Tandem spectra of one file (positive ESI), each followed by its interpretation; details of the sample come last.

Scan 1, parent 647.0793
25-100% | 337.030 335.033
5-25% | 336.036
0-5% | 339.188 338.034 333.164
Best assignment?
[2M+Na]+ of C12H13ClN4O2S; best candidate, uncertain: Cc1cc(C)nc(NS(=O)(=O)c2ccc(N)c(Cl)c2)n1. Likely class: Benzene and substituted derivatives. This ion alone may not settle the call. Retention time: 4.2 min.

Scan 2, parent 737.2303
25-100% | 207.064 [C11H11O4+]
5-25% | 523.253 369.117 [C17H21O9+] 360.191 351.106 [C17H19O8+] 263.137 245.127 217.131 213.157 208.068 175.036 [C10H7O3+] 136.075
0-5% | 735.402 620.344 524.260 473.275 408.191 388.188 370.121 361.196 261.123 [C19H17O+] 246.132 225.072 218.134 185.163 147.043 127.037 116.072
Identity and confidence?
Ion C34H41O18+, likely [M+H-H2O]+ of C34H42O19; structure open. This scan alone may not settle the call. Retention time: 4.5 min.
Chance of each structure for C34H42O19 [M+H-H2O]+: 1,2-Disinapoylgentiobiose, COc1cc(C=CC(=O)OC2OC(COC3OC(CO)C(O)C(O)C3O)C(O)C(O)C2OC(=O)C=Cc2cc(OC)c(O)c(OC)c2)cc(OC)c1O (0.05) | 3',6-Disinapoylsucrose, COc1cc(C=CC(=O)OCC2OC(OC3(CO)OC(CO)C(O)C3OC(=O)C=Cc3cc(OC)c(O)c(OC)c3)C(O)C(O)C2O)cc(OC)c1O (0.05) | COc1cc(C=CC(=O)OCC2OC(CO)(OC3OC(CO)C(O)C(OC(=O)C=Cc4cc(OC)c(O)c(OC)c4)C3O)C(O)C2O)cc(OC)c1O (0.03) | something else (0.87)

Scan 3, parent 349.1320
25-100% | 204.043 178.085 [C10H12NO2+] 151.061 [C6H7N4O+] 124.085 [C6H10N3+]
5-25% | 349.133 [C16H21N4O3S+ (precursor)] 226.051 [C10H12NO3S+] 212.102 [C9H14N3O3+] 186.032 179.087 164.104 162.090 [C10H12NO+] 152.064 136.072 135.066 [C6H7N4+] 122.071 [C6H8N3+] 120.080 [C8H10N+] 119.072
0-5% | 205.044 202.106 183.032 [C6H7N4OS+] 173.130 161.129 159.116 146.097 [C7H16NS+] 145.050 125.089 107.085 95.059
Which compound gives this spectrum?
[M+H]+ of C16H20N4O3S; a weak lead is Cc1cc(C)nc(NS(=O)(=O)c2ccc(NC(=O)C(C)C)cc2)n1 or something close to it. Likely class: Benzene and substituted derivatives. Retention time: 4.4 min.

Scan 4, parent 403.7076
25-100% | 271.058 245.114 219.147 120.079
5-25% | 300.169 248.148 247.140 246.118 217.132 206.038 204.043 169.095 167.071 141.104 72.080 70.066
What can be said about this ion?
Small ions: 72.080 C4H10N+, 70.066 C4H8N+. Retention time: 4.2 min.

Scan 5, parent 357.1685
25-100% | 177.089 [C11H13O2+] 145.063 [C10H9O+] 137.058 [C8H9O2+ from *Cc1ccc(O)c(OC)c1]
5-25% | 178.094 163.074 [C10H11O2+] 162.066 138.061 131.048 [C9H7O+] 117.068 [C9H9+]
0-5% | 151.072 146.067 122.036 103.053 [C8H7+]
Which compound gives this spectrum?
Likely Hexahydrocurcumin, COc1cc(CCC(=O)CC(O)CCc2ccc(O)c(OC)c2)ccc1O (C21H26O6, [M+H-H2O]+). Likely class: Diarylheptanoids. Retention time: 4.8 min.
Chance of each structure: Hexahydrocurcumin, COc1cc(CCC(=O)CC(O)CCc2ccc(O)c(OC)c2)ccc1O as [M+H-H2O]+ (0.72) | Gingerenone A, COc1cc(CCC=CC(=O)CCc2ccc(O)c(OC)c2)ccc1O as [M+H]+ (0.04) | something else (0.24)

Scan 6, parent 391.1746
25-100% | 179.069 [C10H11O3+] 153.054 [C8H9O3+] 147.043 [C9H7O2+] 137.058 [C8H9O2+]
5-25% | 180.071 165.088 [C10H13O2+] 138.060
0-5% | 215.107 177.092 149.021 145.064 129.102 124.086 122.035 119.044 81.069
What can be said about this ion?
[M+H]+ of C21H26O7; best candidate, uncertain: COc1cc(CCC(=O)CC(O)CCc2cc(O)c(O)c(OC)c2)ccc1O. Likely class: Diarylheptanoids. Retention time: 4.4 min.
Chance of each structure for C21H26O7 [M+H]+: COc1cc(CCC(=O)CC(O)CCc2cc(O)c(O)c(OC)c2)ccc1O (0.62) | COc1cc(CCC(=O)CC(O)CCc2ccc(O)c(OCO)c2)ccc1O (0.04) | something else (0.34)

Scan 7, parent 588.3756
25-100% | 588.374 [C31H50N5O6+ (precursor)] 471.298 358.212 [C20H28N3O3+] 324.226 245.126 [C14H17N2O2+] 217.132 [C13H17N2O+] 211.143 [C11H19N2O2+] 183.147 [C10H19N2O+] 120.080 [C8H10N+]
5-25% | 443.300 441.304 359.214 340.200 [C20H26N3O2+] 246.132 231.169 [C11H23N2O3+] 227.174 [C12H23N2O2+] 218.135 212.145 199.178 [C11H23N2O+] 86.096 [C5H12N+] 70.066 [C4H8N+]
0-5% | 585.222 472.303 444.307 442.309 339.180 325.231 184.147
Which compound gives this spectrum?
[M+H]+ of C31H49N5O6; a weak lead is CCC(C)C(NC(=O)C1CCCN1C(=O)C(N)Cc1ccccc1)C(=O)NC(CC(C)C)C(=O)NC(C(=O)O)C(C)C or something close to it. Likely class: Polypeptides. Retention time: 4.6 min.
Chance of each structure for C31H49N5O6 [M+H]+: CCC(C)C(NC(=O)C(NC(=O)C1CCCN1C(=O)C(N)Cc1ccccc1)C(C)CC)C(=O)NC(C(=O)O)C(C)C (0.15) | CCC(C)C(NC(=O)C1CCCN1C(=O)C(N)Cc1ccccc1)C(=O)NC(CC(C)C)C(=O)NC(C(=O)O)C(C)C (0.04) | something else (0.81)

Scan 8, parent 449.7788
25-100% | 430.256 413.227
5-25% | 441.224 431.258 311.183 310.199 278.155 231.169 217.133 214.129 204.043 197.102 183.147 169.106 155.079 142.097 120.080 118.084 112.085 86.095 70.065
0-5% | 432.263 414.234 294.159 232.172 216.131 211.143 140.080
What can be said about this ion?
Small ions: 118.084 C5H12NO2+, 86.095 C5H12N+, 70.065 C4H8N+. Commonly read as 86.095 (leucine or isoleucine immonium), 70.065 (proline immonium), though other structures fit. Retention time: 4.5 min.

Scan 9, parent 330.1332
25-100% | 136.074 [C8H10NO+] 120.079 [C8H10N+] 109.100 [C8H13+]
5-25% | 291.094 228.050 216.124 204.042 202.105 197.070 171.147 166.084 [C9H12NO2+] 165.053 [C9H9O3+] 149.058 [C9H9O2+] 147.045 145.046 137.058 [C8H9O2+] 127.108 124.086 123.115 [C9H15+] 123.077 123.043 [C7H7O2+] 121.083 121.061 119.047 [C8H7O+] 107.086 [C8H11+] 103.051 91.053 [C7H7+] 81.068 [C6H9+]
What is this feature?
Ion C18H20NO5+, likely [M+H]+ of C18H19NO5; structure open. Likely class: Carboxylic acids and derivatives. Retention time: 4.3 min.
Chance of each structure for C18H19NO5 [M+H]+: COc1cc(CC(=O)NC(Cc2ccccc2)C(=O)O)ccc1O (0.21) | O=C(O)C(Cc1ccccc1)NC(Cc1ccc(O)cc1)C(=O)O (0.16) | something else (0.63)

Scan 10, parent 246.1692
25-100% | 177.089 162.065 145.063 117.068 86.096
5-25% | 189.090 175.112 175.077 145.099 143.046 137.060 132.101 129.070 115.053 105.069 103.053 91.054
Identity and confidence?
Small ions: 86.096 C5H12N+. Commonly read as 86.096 (leucine or isoleucine immonium), though other structures fit. Tentative formulas, best first: C12H24NO4+, score 0.22. Retention time: 4.8 min.

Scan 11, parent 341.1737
25-100% | 339.175 177.089 [C11H13O2+] 163.073 [C10H11O2+] 137.058 [C8H9O2+] 121.086 [C5H13O3+]
5-25% | 203.052 202.105 161.128 157.066 154.121 147.114 [C11H15+]
Identity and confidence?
Ion formula probably C21H25O4+. Retention time: 4.6 min.
Chance of each structure for C21H24O4 [M+H]+: COc1ccc(C2CCc3ccc(O)c(CC=C(C)C)c3O2)c(O)c1 (0.10) | something else (0.90)

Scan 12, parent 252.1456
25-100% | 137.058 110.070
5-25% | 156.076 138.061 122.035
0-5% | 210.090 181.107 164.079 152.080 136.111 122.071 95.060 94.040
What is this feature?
No annotation. Retention time: 4.0 min.

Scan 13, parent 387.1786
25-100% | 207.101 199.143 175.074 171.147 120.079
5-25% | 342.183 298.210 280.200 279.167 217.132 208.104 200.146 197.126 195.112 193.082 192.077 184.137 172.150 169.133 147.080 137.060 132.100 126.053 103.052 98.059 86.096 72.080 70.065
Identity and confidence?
Small ions: 86.096 C5H12N+, 72.080 C4H10N+, 70.065 C4H8N+. Retention time: 4.8 min.

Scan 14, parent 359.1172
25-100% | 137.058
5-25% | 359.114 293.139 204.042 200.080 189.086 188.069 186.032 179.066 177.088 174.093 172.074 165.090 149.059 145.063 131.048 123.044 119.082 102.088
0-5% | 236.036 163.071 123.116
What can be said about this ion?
Tentative formulas, best first: C17H19N4O3S+, score 0.17. Retention time: 4.4 min.

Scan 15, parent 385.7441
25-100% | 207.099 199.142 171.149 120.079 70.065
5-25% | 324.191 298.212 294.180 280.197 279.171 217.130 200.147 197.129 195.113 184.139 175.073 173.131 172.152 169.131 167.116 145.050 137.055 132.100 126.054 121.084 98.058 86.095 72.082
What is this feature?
Small ions: 86.095 C5H12N+, 70.065 C4H8N+. Commonly read as 70.065 (proline immonium), though other structures fit. Retention time: 4.8 min.

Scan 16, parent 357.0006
25-100% | 233.919 [C6H5BrNO2S+ from *S(=O)(=O)c1ccc(N)c(Br)c1] 212.104 204.042 187.952 186.031 [C6H8N3O2S+ from *S(=O)(=O)Nc1nc(C)cc(C)n1] 185.953 [C6H5BrNO+] 124.085 [C6H10N3+ from *Nc1nc(C)cc(C)n1]
5-25% | 357.000 [C12H14BrN4O2S+ (precursor)] 235.917 172.962 171.958 170.964 169.958 [C6H5BrN+ from *c1ccc(N)c(Br)c1] 156.929 147.955 145.958 [C4H5BrN+] 123.077 122.070 [C6H8N3+ from *Nc1nc(C)cc(C)n1]
0-5% | 213.112 205.046 189.968 186.957 175.950 172.074 125.088 95.060 [C5H7N2+] 95.035 90.033
Identity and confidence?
Likely Cc1cc(C)nc(NS(=O)(=O)c2ccc(N)c(Br)c2)n1 (C12H13BrN4O2S, [M+H]+). Likely class: Benzene and substituted derivatives. Retention time: 4.4 min.
Chance of each structure for C12H13BrN4O2S [M+H]+: Cc1cc(C)nc(NS(=O)(=O)c2ccc(N)c(Br)c2)n1 (0.72) | something else (0.28)

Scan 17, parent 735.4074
25-100% | 360.191 245.127 207.064
5-25% | 523.255 [C28H35N4O6+] 376.223 369.117 361.194 351.107 263.138 [C14H19N2O3+] 261.123 217.132 [C13H17N2O+] 213.158 [C11H21N2O2+] 208.066 185.164 [C10H21N2O+] 175.037 [C10H7O3+] 136.074 [C8H10NO+]
0-5% | 735.406 [C39H55N6O8+ (precursor)] 524.258 473.277 408.191 388.189 246.129 233.129 225.074 218.137 127.037 120.081 116.069
What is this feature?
Ion C39H55N6O8+, likely [M+H]+ of C39H54N6O8; structure open. Retention time: 4.5 min.
Chance of each structure for C39H54N6O8 [M+H]+: CC(C)CC(N)C(=O)NC(C(=O)NC(Cc1ccc(O)cc1)C(=O)N1CCCC1C(=O)NC(Cc1ccccc1)C(=O)N1CCCC1C(=O)O)C(C)C (0.45) | something else (0.55)

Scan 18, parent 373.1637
25-100% | 307.117 [C16H19O6+ (loss of C5H6)] 214.059 204.041 193.086 [C11H13O3+] 186.054 179.067 [C10H11O3+] 158.059 137.058 [C8H9O2+] 123.078 [C8H11O+]
5-25% | 308.125 250.015 215.106 [C14H15O2+] 215.060 202.048 188.066 187.051 175.075 [C11H11O2+] 162.061 161.058 [C10H9O2+] 159.063 153.053 [C8H9O3+] 147.042 [C9H7O2+] 145.054 143.047 [C10H7O+] 133.064 [C9H9O+] 130.063 124.084 96.067
Annotation?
Ion C21H25O6+, likely [M+H-H2O]+ of C21H26O7; structure open. This scan alone may not settle the call. Retention time: 4.4 min.
Chance of each structure for C21H26O7 [M+H-H2O]+: COc1cc(CCC(=O)CC(O)CCc2cc(O)c(O)c(OC)c2)ccc1O (0.47) | something else (0.53)

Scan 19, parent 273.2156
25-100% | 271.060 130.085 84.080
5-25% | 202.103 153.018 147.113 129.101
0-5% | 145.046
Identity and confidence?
Ion formula probably C14H29N2O3+. Some main peaks are unassigned, so the spectrum may be mixed. Retention time: 4.1 min.

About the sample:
MS platform: maXis
Sample metadata: method: C18 reverse phase UHPLC, maXis Impact HD, ESI positive, LC-MS/MS; run type: blank
Dataset: GFOP - Food - Italy - Italy plate1
